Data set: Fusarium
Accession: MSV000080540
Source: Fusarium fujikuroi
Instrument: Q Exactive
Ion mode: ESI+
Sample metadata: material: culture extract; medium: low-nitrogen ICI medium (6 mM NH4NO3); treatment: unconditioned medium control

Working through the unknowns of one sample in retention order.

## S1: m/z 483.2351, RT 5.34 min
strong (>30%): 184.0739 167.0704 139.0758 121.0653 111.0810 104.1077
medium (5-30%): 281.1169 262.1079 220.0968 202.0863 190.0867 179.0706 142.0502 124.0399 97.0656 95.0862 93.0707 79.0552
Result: Small ions: 142.0502 C6H8NO3+, 124.0399 C6H6NO2+, 111.0810 C7H11O+, 104.1077 C5H14NO+, 97.0656 C6H9O+, 95.0862 C7H11+, 93.0707 C7H9+, 79.0552 C6H7+. Commonly read as 104.1077 (choline), though other structures fit.

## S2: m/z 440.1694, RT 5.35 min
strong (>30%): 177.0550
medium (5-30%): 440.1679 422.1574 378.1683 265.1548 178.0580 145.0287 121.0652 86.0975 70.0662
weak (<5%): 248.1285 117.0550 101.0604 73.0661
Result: Small ions: 86.0975 C5H12N+, 70.0662 C4H8N+. Formula candidates: C16H30N3O9S+ 0.22.

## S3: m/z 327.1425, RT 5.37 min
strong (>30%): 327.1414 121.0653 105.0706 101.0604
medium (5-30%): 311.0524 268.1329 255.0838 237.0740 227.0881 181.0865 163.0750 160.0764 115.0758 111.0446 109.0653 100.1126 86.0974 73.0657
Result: Mass differences fit C6H10O4 to 181.0865. Small ions: 111.0446 C6H7O2+, 105.0706 C8H9+, 101.0604 C5H9O2+, 100.1126 C6H14N+, 86.0974 C5H12N+, 73.0657 C4H9O+. Commonly read as 86.0974 (leucine or isoleucine immonium), though other structures fit.

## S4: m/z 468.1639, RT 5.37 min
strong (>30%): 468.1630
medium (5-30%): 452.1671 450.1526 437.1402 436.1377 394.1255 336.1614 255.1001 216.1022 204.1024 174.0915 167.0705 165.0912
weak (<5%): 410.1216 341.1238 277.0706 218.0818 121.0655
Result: Probably not a sample metabolite as such: calcium adduct ion, CaC13H35N3O10Cl+. (p = 0.53)

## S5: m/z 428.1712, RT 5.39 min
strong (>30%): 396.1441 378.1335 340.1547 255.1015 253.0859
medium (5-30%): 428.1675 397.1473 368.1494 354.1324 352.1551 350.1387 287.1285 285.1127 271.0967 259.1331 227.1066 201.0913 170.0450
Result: Reads as metal adduct ion. (p = 0.61)

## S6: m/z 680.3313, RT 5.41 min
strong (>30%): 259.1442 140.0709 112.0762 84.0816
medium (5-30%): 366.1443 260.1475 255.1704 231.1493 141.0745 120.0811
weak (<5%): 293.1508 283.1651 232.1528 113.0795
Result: Small ions: 120.0811 C8H10N+, 84.0816 C5H10N+. Commonly read as 84.0816 (lysine or pipecolate immonium), though other structures fit.

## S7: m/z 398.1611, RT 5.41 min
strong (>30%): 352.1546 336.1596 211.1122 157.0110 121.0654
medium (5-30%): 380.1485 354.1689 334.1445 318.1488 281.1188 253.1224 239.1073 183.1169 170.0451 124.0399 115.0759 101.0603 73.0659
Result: Ion formula probably C22H24NO6+. This scan alone may not settle the call. (p = 0.67).
Assigned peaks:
  380.1485: C22H22NO5+ (loss of H2O)
  352.1546: C21H22NO4+ (loss of CH2O2)
  336.1596: C21H22NO3+ (loss of CH2O3)
  334.1445: C21H20NO3+ (loss of CH2O2 + H2O)
  318.1488: C21H20NO2+ (loss of CH4O4)
  281.1188: C18H17O3+ (loss of C4H7NO3)
  253.1224: C17H17O2+ (loss of C5H7NO4)
  239.1073: C16H15O2+ (loss of C6H9NO4)
  211.1122: C15H15O+ (loss of C7H9NO5)
  183.1169: C14H15+
  170.0451: C7H8NO4+
  124.0399: C6H6NO2+
  121.0654: C8H9O+
  115.0759: C6H11O2+
  101.0603: C5H9O2+
  73.0659: C4H9O+

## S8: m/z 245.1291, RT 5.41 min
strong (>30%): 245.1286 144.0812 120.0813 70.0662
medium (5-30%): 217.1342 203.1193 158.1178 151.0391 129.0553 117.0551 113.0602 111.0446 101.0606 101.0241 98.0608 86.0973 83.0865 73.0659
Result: Ion formula probably C14H17N2O2+. Class: Carboxylic acids and derivatives. (p = 0.87).
Assigned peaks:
  245.1286: C14H17N2O2+ precursor
  217.1342: C13H17N2O+ (loss of CO)
  203.1193: C12H15N2O+ (loss of C2H2O)
  144.0812: C10H10N+ (loss of C4H7NO2)
  120.0813: C8H10N+ (loss of C6H7NO2)
  113.0602: C6H9O2+ (loss of C8H8N2)
  111.0446: C6H7O2+ (loss of C8H10N2)
  101.0606: C5H9O2+ (loss of C9H8N2)
  98.0608: C5H8NO+ (loss of C9H9NO)
  86.0973: C5H12N+ (loss of C9H5NO2)
  83.0865: C6H11+ (loss of C8H6N2O2)
  73.0659: C4H9O+ (loss of C10H8N2O)
  70.0662: C4H8N+ (loss of C10H9NO2)
Possible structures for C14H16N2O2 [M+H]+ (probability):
  0.34 cyclo(L-Phe-D-Pro), O=C1NC(Cc2ccccc2)C(=O)N2CCCC12
  0.66 none of these

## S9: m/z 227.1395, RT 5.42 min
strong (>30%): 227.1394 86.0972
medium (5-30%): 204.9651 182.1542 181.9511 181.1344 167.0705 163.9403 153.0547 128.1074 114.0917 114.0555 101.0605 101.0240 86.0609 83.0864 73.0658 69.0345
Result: Ion formula probably C11H19N2O3+. Class: Carboxylic acids and derivatives. (p = 0.84).
Assigned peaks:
  227.1394: C11H19N2O3+ precursor
  181.1344: C10H17N2O+ (loss of CH2O2)
  167.0705: C9H11O3+ (loss of C2H8N2)
  153.0547: C8H9O3+ (loss of C3H10N2)
  128.1074: C7H14NO+ (loss of C4H5NO2)
  114.0917: C6H12NO+ (loss of C5H7NO2)
  114.0555: C5H8NO2+ (loss of C6H11NO)
  101.0605: C5H9O2+ (loss of C6H10N2O)
  101.0240: C4H5O3+ (loss of C7H14N2)
  86.0972: C5H12N+ (loss of C6H7NO3)
  86.0609: C4H8NO+ (loss of C7H11NO2)
  83.0864: C6H11+ (loss of C5H8N2O3)
  73.0658: C4H9O+ (loss of C7H10N2O2)
  69.0345: C4H5O+ (loss of C7H14N2O2)

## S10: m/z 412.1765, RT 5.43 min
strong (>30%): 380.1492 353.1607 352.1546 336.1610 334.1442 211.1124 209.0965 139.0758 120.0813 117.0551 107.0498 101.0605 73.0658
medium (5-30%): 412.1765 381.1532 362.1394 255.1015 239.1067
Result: Probably not a sample metabolite as such: calcium adduct ion, CaC16H35NO6Cl+. (p = 0.50)

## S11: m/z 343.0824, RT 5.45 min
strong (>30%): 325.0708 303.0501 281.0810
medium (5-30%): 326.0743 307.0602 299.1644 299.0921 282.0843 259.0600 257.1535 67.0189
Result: Ion formula probably C18H15O7+. (p = 0.59).
Assigned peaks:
  325.0708: C18H13O6+ (loss of H2O)
  307.0602: C18H11O5+ (loss of 2 H2O)
  303.0501: C15H11O7+ (loss of C3H4)
  299.0921: C17H15O5+ (loss of CO2)
  281.0810: C17H13O4+ (loss of CH2O3)
  259.0600: C14H11O5+ (loss of C4H4O2)
  67.0189: C4H3O+

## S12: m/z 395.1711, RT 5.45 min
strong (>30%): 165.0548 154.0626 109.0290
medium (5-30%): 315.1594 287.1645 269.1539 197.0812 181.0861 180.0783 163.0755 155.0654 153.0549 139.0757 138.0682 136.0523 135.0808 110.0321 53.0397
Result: Small ions: 109.0290 C6H5O2+, 53.0397 C4H5+. Formula candidates: C21H23N4O4+ 0.49; C20H27O8+ 0.48.

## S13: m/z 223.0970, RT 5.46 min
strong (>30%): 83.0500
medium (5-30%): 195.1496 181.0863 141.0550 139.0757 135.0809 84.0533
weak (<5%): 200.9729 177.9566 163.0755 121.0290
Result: Likely formula C12H14O4 ([M+H]+, ion C12H15O4+). (p = 0.79).
Assigned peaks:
  181.0863: C10H13O3+ (loss of C2H2O)
  163.0755: C10H11O2+ (loss of C2H4O2)
  141.0550: C7H9O3+ (loss of C5H6O)
  139.0757: C8H11O2+ (loss of C4H4O2)
  135.0809: C9H11O+ (loss of C3H4O3)
  83.0500: C5H7O+ (loss of C7H8O3)

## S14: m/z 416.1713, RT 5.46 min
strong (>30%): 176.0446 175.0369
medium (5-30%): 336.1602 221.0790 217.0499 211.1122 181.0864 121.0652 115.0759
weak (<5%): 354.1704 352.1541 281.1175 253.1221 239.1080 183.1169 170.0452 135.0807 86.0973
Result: Small ions: 115.0759 C6H11O2+. Formula candidates: C17H31NNaO7S+ 0.11.

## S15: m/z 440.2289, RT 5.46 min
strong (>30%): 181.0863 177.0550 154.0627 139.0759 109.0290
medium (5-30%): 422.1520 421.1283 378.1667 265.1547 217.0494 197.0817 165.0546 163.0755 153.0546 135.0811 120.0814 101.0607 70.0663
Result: Small ions: 135.0811 C9H11O+, 120.0814 C8H10N+, 109.0290 C6H5O2+, 101.0607 C5H9O2+, 70.0663 C4H8N+. Formula candidates: C22H34NO8+ 0.41.

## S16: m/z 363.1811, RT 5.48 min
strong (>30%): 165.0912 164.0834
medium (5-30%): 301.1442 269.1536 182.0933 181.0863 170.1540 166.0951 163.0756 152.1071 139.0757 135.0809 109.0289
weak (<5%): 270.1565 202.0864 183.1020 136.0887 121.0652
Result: Ion formula probably C20H27O6+. This scan alone may not settle the call. (p = 0.78).
Assigned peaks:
  301.1442: C18H21O4+ (loss of C2H6O2)
  269.1536: C18H21O2+ (loss of C2H6O4)
  183.1020: C10H15O3+ (loss of C10H12O3)
  181.0863: C10H13O3+ (loss of C10H14O3)
  165.0912: C10H13O2+ (loss of C10H14O4)
  164.0834: C10H12O2+•
  163.0756: C10H11O2+
  139.0757: C8H11O2+
  135.0809: C9H11O+
  109.0289: C6H5O2+

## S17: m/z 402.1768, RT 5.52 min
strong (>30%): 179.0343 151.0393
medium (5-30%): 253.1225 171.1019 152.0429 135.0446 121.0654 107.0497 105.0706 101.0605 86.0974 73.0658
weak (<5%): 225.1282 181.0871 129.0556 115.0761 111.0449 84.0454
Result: Formula candidates: C18H28NO9+ 0.61. Assuming C18H28NO9+: fragment formulas: 253.1225 C17H17O2+, 225.1282 C16H17O+, 181.0871 C10H13O3+, 179.0343 C9H7O4+, 171.1019 C9H15O3+, 151.0393 C8H7O3+, 135.0446 C8H7O2+, 121.0654 C8H9O+, 111.0449 C6H7O2+, 107.0497 C7H7O+, 105.0706 C8H9+, 101.0605 C5H9O2+, 73.0658 C4H9O+.

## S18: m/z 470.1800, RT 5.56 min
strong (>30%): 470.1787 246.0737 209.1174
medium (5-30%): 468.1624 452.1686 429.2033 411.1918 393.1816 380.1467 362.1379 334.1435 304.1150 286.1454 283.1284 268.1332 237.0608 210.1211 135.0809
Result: Formula candidates: C23H29NNaO8+ 0.29; C20H33KNO9+ 0.23.

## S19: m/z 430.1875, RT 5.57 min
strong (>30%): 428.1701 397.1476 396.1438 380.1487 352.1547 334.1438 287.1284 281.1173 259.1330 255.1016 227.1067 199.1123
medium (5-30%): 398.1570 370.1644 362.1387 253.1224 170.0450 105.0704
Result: Reads as metal adduct ion. (p = 0.64)

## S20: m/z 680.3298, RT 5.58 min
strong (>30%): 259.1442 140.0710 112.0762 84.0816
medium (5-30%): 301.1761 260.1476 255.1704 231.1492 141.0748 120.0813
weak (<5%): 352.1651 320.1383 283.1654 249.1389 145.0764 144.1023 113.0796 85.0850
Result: Small ions: 120.0813 C8H10N+, 84.0816 C5H10N+. Commonly read as 84.0816 (lysine or pipecolate immonium), though other structures fit.

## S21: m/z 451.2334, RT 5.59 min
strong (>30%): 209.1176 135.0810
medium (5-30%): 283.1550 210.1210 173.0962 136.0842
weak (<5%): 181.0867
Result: [M+H]+ of C24H34O8, probably CC(C)(c1ccc(OCC(O)CO)cc1)c1ccc(OCC(O)COCC(O)CO)cc1. Class: Benzene and substituted derivatives. (p = 0.78).
Assigned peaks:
  283.1550: C15H23O5+ from *C(C)(C)c1ccc(OCC(O)COCC(O)CO)cc1
  209.1176: C12H17O3+ from *C(C)(C)c1ccc(OCC(O)CO)cc1
  173.0962: C12H13O+
  135.0810: C9H11O+
Possible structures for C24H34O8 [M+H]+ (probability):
  0.78 CC(C)(c1ccc(OCC(O)CO)cc1)c1ccc(OCC(O)COCC(O)CO)cc1
  0.22 none of these

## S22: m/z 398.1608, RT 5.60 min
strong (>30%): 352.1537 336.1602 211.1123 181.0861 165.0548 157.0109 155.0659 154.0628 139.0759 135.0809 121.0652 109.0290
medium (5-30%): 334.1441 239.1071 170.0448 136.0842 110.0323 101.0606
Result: Ion formula probably C22H24NO6+. (p = 0.60).
Assigned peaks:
  352.1537: C21H22NO4+ (loss of CH2O2)
  336.1602: C21H22NO3+ (loss of CH2O3)
  334.1441: C21H20NO3+ (loss of CH2O2 + H2O)
  239.1071: C16H15O2+ (loss of C6H9NO4)
  211.1123: C15H15O+ (loss of C7H9NO5)
  181.0861: C10H13O3+
  170.0448: C7H8NO4+
  165.0548: C9H9O3+
  154.0628: C8H10O3+•
  139.0759: C8H11O2+
  135.0809: C9H11O+
  121.0652: C8H9O+
  109.0290: C6H5O2+
  101.0606: C5H9O2+

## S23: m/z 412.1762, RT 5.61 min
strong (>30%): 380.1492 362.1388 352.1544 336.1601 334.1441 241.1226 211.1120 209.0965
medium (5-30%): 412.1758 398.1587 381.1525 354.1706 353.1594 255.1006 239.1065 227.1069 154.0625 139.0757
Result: Probably not a sample metabolite as such: calcium adduct ion, CaC16H35NO6Cl+. (p = 0.50)

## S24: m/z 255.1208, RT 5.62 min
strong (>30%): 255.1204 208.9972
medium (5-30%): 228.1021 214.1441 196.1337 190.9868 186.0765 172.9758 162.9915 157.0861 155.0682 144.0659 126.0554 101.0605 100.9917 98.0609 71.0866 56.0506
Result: Ion formula probably C11H20NaO5+. Another ion of the same compound would help confirm this.

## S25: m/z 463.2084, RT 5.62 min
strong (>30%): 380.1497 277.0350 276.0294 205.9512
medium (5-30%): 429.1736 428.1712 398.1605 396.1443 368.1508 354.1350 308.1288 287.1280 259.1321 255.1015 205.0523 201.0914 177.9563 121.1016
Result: Ion formula probably C23H31N2O8+. Another ion of the same compound would help confirm this. (p = 0.55).
Assigned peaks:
  428.1712: C23H26NO7+ (loss of H2O + NH3)
  398.1605: C22H24NO6+ (loss of CH7NO2)
  396.1443: C22H22NO6+ (loss of CH9NO2)
  380.1497: C22H22NO5+ (loss of CH9NO3)
  368.1508: C21H22NO5+ (loss of C2H9NO3)
  354.1350: C20H20NO5+ (loss of C3H11NO3)
  287.1280: C17H19O4+ (loss of C6H12N2O4)
  259.1321: C16H19O3+
  255.1015: C16H15O3+
  201.0914: C13H13O2+
  121.1016: C9H13+
